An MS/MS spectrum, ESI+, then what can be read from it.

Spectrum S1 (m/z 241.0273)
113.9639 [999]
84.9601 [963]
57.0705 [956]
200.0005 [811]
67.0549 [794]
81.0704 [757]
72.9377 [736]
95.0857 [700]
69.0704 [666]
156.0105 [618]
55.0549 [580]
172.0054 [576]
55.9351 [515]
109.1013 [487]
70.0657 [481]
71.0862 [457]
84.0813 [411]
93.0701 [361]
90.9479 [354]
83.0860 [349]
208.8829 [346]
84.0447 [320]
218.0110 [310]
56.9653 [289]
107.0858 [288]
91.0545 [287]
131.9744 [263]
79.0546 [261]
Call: Small ions: 93.0701 C7H9+, 91.0545 C7H7+, 84.0447 C4H6NO+, 81.0704 C6H9+, 79.0546 C6H7+, 67.0549 C5H7+, 55.0549 C4H7+. Possible markers: 91.0545 (benzyl or tropylium), 84.0447 (glutamate or glutamine fragment). Formula: undetermined. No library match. RT = 372 s

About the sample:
Organism or sample type: Mus musculus
MS platform: Q Exactive Plus
Sample: health: acute Chagas disease (T. cruzi infected); material: large intestine tissue; treatment: carnitine; intestine segment position: C; time: 10 days of treatment
Title: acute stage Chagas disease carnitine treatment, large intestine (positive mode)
